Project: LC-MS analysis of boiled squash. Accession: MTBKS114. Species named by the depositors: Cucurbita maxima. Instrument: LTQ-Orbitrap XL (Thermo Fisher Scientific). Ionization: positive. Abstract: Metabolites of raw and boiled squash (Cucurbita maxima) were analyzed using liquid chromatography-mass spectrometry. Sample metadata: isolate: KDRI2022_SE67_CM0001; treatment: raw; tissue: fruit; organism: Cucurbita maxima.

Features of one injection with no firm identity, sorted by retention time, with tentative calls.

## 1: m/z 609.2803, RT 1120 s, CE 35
195.0288 (16, C9H7O5+), 224.2678 (3), 236.2265 (8), 365.2225 (10, C23H29N2O2+), 366.2633 (4), 368.1314 (10, C17H22NO8+), 395.1876 (14, C24H27O5+), 397.2054 (100), 398.2929 (22), 436.1279 (13), 448.1935 (88), 449.3110 (21), 577.2759 (20), 578.2623 (7)
Interpretation: [M+H]+ of C33H40N2O9; a weak lead is Reserpine, COC(=O)C1C2CC3c4[nH]c5cc(OC)ccc5c4CCN3CC2CC(OC(=O)c2cc(OC)c(OC)c(OC)c2)C1OC or something close to it. Confidence 0.52.
Structure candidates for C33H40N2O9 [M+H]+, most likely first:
  0.32 Reserpine, COC(=O)C1C2CC3c4[nH]c5cc(OC)ccc5c4CCN3CC2CC(OC(=O)c2cc(OC)c(OC)c(OC)c2)C1OC
  0.20 Methoserpidine, COC(=O)C1C2CC3c4[nH]c5ccc(OC)cc5c4CCN3CC2CC(OC(=O)c2cc(OC)c(OC)c(OC)c2)C1OC
  0.05 COc1ccc2c3c([nH]c2c1)C1CC2C(CC(OC(=O)c4cc(OC)c(OC)c(OC)c4)C(OC)C2OC(C)=O)CN1CC3
  0.03 COC(=O)C1C2CC3c4[nH]c5cc(CO)ccc5c4CCN3CC2CC(OC(=O)c2cc(OC)c(OC)c(OC)c2)C1OC
  0.40 other

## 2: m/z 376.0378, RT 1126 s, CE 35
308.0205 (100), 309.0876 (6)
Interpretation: Best ion formula, uncertain: C15H17Cl3N3O2+. This scan alone may not settle the call. Much of the strong signal is not assigned to this ion.

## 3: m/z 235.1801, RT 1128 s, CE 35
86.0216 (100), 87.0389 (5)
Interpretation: Best ion formula, uncertain: C14H23N2O+. Much of the strong signal is not assigned to this ion.

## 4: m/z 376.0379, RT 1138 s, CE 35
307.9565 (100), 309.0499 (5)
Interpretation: Reads as inorganic or metal-containing ion. This scan alone may not settle the call. Confidence 0.77.

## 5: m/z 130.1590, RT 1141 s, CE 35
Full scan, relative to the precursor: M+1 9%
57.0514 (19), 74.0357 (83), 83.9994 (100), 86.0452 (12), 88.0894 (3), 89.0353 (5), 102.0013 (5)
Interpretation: Best ion formula, uncertain: C8H20N+. Much of the strong signal is not assigned to this ion.

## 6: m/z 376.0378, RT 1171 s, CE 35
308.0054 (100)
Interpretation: Best ion formula, uncertain: C15H17Cl3N3O2+. This scan alone may not settle the call. Much of the strong signal is not assigned to this ion.

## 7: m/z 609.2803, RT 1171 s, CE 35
174.1563 (4), 195.0727 (17), 236.2398 (9), 365.2788 (14), 366.2921 (4), 368.1985 (11), 395.2864 (14), 397.2089 (100), 398.2704 (23, C25H36NO3+), 436.1798 (11, C25H26NO6+), 448.2224 (92), 449.2747 (21), 577.2724 (20), 578.3250 (7)
Interpretation: Tentatively Reserpine, COC(=O)C1C2CC3c4[nH]c5cc(OC)ccc5c4CCN3CC2CC(OC(=O)c2cc(OC)c(OC)c(OC)c2)C1OC (C33H40N2O9, [M+H]+). Class: Corynanthean-type alkaloids. Confidence 0.56.
Structure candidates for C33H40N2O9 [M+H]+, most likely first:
  0.56 Reserpine, COC(=O)C1C2CC3c4[nH]c5cc(OC)ccc5c4CCN3CC2CC(OC(=O)c2cc(OC)c(OC)c(OC)c2)C1OC
  0.44 other

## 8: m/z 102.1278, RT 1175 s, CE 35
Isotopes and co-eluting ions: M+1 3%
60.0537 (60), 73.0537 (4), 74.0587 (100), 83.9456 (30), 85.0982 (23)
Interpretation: Best ion formula, uncertain: C6H16N+. Much of the strong signal is not assigned to this ion.

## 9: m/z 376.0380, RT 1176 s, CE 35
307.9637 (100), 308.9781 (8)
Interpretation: Ion formula C15H17Cl3N3O2+; adduct and structure open. This scan alone may not settle the call. Much of the strong signal is not assigned to this ion.

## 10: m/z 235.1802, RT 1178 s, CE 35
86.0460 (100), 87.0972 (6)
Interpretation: Best ion formula, uncertain: C14H23N2O+. Confidence 0.38.

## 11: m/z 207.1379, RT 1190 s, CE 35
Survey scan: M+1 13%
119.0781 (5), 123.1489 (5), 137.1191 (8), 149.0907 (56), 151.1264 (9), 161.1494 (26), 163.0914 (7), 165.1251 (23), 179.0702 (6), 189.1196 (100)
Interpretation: Best ion formula, uncertain: C13H19O2+. This spectrum alone may not be enough to confirm it. Much of the strong signal is not assigned to this ion.

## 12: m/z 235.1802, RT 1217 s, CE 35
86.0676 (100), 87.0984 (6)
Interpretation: Best ion formula, uncertain: C14H23N2O+. Much of the strong signal is not assigned to this ion.

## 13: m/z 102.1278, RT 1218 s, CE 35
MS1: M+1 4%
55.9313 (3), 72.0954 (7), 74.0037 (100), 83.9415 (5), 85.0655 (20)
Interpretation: Best ion formula, uncertain: C6H16N+. This scan alone may not settle the call. Much of the strong signal is not assigned to this ion.

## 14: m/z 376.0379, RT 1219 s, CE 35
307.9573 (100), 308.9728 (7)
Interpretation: Reads as inorganic or metal-containing ion. This scan alone may not settle the call. Confidence 0.78.

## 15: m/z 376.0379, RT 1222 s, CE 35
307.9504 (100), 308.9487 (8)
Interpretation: Reads as inorganic or metal-containing ion. This scan alone may not settle the call. Confidence 0.78.

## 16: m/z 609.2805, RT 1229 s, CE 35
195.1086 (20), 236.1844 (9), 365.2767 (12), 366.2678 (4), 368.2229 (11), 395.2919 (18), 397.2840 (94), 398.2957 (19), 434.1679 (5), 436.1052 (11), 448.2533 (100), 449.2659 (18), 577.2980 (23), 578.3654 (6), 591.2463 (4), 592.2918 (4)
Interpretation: Best ion formula, uncertain: C33H41N2O9+. This scan alone may not settle the call.
